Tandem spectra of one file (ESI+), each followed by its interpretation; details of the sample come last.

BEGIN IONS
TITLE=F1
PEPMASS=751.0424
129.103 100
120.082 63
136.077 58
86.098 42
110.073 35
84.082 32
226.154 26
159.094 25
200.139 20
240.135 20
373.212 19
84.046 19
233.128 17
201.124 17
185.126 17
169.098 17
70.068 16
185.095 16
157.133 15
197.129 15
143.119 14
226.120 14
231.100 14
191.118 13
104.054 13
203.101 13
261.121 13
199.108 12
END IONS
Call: By mass alone: 169.098 C8H13N2O2+, 143.119 C7H15N2O+, 129.103 C6H13N2O+, 120.082 C8H10N+, 84.082 C5H10N+. Commonly read as 120.082 (phenylalanine immonium), 84.082 (lysine or pipecolate immonium), though other structures fit. Formula: undetermined. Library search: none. It comes off at 251 s.

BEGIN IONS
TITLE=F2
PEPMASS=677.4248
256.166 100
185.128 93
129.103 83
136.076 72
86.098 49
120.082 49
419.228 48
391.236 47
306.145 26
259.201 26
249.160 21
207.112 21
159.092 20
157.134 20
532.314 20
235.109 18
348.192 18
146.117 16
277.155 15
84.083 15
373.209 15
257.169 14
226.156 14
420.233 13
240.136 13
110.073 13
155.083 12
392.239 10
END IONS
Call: By mass alone: 159.092 C10H11N2+, 157.134 C8H17N2O+, 136.076 C8H10NO+, 129.103 C6H13N2O+, 120.082 C8H10N+. Commonly read as 159.092 (tryptophan immonium), 136.076 (tyrosine immonium), 120.082 (phenylalanine immonium), though other structures fit. Formula: undetermined. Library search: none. It comes off at 254 s.

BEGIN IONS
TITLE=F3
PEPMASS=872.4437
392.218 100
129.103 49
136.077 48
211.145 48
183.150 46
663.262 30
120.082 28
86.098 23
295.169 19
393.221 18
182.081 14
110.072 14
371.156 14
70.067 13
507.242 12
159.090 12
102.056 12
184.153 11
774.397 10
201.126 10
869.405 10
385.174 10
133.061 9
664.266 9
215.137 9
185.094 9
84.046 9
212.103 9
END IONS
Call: By mass alone: 136.077 C8H10NO+, 129.103 C6H13N2O+, 120.082 C8H10N+, 102.056 C4H8NO2+. Commonly read as 136.077 (tyrosine immonium), 120.082 (phenylalanine immonium), though other structures fit. Formula: undetermined. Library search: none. It comes off at 254 s.

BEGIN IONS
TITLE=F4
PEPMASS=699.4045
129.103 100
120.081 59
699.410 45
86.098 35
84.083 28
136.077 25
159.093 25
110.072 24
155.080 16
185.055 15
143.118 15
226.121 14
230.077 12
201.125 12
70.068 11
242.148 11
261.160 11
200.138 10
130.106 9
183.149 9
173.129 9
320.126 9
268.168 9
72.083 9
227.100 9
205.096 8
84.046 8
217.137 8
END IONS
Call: By mass alone: 159.093 C10H11N2+, 136.077 C8H10NO+, 129.103 C6H13N2O+, 120.081 C8H10N+. Commonly read as 159.093 (tryptophan immonium), 136.077 (tyrosine immonium), 120.081 (phenylalanine immonium), though other structures fit. Formula: undetermined. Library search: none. It comes off at 255 s.

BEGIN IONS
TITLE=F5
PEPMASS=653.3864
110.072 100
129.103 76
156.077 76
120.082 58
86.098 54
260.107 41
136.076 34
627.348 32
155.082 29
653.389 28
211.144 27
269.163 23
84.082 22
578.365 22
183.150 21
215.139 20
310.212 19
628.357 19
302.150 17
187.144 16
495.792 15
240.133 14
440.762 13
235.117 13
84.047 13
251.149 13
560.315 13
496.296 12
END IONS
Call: By mass alone: 156.077 C6H10N3O2+, 155.082 C7H11N2O2+, 129.103 C6H13N2O+, 120.082 C8H10N+. Commonly read as 120.082 (phenylalanine immonium), though other structures fit. Formula: undetermined. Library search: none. It comes off at 255 s.

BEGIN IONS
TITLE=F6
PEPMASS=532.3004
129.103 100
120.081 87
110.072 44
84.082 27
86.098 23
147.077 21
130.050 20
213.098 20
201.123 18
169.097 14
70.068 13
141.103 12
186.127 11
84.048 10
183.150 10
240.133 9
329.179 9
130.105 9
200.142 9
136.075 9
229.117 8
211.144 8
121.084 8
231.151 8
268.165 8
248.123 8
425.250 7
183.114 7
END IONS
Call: By mass alone: 147.077 C5H11N2O3+, 141.103 C7H13N2O+, 130.050 C5H8NO3+, 120.081 C8H10N+. Commonly read as 120.081 (phenylalanine immonium), though other structures fit. Formula: undetermined. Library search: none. It comes off at 256 s.

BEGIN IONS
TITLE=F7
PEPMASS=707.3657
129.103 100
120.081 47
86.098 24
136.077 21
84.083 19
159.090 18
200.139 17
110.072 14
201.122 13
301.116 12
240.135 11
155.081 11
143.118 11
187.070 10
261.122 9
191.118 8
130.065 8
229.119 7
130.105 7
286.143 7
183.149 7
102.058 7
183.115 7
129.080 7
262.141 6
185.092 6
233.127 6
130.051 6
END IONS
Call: By mass alone: 130.051 C5H8NO3+, 129.103 C6H13N2O+, 120.081 C8H10N+. Commonly read as 120.081 (phenylalanine immonium), though other structures fit. Formula: undetermined. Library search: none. It comes off at 256 s.

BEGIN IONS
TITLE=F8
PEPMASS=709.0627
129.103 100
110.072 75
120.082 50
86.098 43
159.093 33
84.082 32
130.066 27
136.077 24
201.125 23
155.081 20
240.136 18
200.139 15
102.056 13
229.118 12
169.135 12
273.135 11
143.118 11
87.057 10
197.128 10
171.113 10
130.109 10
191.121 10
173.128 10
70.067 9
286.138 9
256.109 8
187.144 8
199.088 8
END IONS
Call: By mass alone: 169.135 C9H17N2O+, 159.093 C10H11N2+, 136.077 C8H10NO+, 130.066 C9H8N+, 129.103 C6H13N2O+, 120.082 C8H10N+. Commonly read as 159.093 (tryptophan immonium), 136.077 (tyrosine immonium), 130.066 (indole methylene), though other structures fit. Formula: undetermined. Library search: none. It comes off at 257 s.

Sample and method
Source given for the study: Mus musculus
Instrument: impact
Preparation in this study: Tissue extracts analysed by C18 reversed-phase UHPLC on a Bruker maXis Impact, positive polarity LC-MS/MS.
Method: C18 RP-UHPLC positive maXis Impact
